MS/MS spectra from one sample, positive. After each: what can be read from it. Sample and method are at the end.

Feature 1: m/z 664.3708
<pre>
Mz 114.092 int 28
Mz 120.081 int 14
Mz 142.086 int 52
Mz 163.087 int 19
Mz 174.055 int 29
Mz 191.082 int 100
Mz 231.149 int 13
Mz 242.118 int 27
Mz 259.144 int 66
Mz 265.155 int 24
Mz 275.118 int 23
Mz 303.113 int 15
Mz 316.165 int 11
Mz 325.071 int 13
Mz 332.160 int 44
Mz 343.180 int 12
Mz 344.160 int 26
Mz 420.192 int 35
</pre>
Small ions: 120.081 C8H10N+, 114.092 C6H12NO+. Retention 43.3 min.

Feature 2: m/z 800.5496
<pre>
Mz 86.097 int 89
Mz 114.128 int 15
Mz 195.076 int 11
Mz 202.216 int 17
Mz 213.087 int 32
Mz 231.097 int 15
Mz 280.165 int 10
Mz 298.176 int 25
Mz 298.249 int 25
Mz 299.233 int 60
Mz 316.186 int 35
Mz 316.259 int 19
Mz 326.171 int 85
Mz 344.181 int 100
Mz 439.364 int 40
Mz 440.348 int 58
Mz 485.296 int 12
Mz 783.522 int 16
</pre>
Small ions: 114.128 C7H16N+, 86.097 C5H12N+. Retention 43.3 min.

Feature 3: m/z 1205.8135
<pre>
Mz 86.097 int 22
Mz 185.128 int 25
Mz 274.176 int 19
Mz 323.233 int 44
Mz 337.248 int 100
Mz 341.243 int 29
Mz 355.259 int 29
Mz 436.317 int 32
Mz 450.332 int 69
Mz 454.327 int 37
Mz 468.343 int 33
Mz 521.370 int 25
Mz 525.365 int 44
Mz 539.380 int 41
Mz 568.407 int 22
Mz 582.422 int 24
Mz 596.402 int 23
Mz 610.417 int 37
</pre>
Small ions: 86.097 C5H12N+. Retention 43.3 min.

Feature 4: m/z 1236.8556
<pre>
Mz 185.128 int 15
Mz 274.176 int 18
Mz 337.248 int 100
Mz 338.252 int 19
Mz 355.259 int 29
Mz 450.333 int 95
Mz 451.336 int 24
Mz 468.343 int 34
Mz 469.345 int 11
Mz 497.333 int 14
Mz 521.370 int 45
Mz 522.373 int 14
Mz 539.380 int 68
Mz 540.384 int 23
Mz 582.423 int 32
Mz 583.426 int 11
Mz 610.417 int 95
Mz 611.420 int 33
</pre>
Composition C62H114N11O14+; not identified further. Another ion of the same compound would help confirm this. Retention 43.3 min.

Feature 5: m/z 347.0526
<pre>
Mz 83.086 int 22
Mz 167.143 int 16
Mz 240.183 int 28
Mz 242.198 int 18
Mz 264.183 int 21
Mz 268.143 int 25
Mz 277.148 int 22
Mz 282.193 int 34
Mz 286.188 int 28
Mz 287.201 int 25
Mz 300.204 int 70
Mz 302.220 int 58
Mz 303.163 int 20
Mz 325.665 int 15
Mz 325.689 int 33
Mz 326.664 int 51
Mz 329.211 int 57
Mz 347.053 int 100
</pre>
Small ions: 83.086 C6H11+. Retention 43.4 min.

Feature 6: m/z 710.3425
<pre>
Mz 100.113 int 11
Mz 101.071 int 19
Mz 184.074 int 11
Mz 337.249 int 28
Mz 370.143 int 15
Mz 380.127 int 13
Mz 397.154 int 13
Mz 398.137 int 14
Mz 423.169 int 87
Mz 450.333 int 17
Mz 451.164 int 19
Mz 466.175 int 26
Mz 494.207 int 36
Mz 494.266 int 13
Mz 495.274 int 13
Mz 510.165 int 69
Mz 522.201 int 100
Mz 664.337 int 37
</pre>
Mass differences fit CH2O2 to 664.337. Small ions: 101.071 C4H9N2O+, 100.113 C6H14N+. Retention 43.4 min.

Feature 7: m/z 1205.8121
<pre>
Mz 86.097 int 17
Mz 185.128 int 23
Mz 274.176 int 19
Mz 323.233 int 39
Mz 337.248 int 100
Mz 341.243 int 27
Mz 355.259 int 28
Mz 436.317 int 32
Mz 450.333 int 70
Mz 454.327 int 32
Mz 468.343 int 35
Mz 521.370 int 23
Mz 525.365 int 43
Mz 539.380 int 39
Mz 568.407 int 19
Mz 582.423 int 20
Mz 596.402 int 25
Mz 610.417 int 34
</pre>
Small ions: 86.097 C5H12N+. Retention 43.6 min.

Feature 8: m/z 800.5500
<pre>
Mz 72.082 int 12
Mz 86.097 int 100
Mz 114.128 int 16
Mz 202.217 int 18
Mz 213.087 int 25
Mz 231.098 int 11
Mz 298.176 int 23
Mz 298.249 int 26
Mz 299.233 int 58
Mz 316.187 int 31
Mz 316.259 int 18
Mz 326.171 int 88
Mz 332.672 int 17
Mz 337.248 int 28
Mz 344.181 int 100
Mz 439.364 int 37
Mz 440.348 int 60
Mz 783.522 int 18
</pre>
Small ions: 114.128 C7H16N+, 86.097 C5H12N+, 72.082 C4H10N+. Retention 43.6 min.

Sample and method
Organism or sample type: Aspergillus nidulans
Instrument: Q Exactive
Preparation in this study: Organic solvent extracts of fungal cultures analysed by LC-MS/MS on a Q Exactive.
Strain: FGSC A4
Genotype: wild type
Extract: organic solvent extract
Project: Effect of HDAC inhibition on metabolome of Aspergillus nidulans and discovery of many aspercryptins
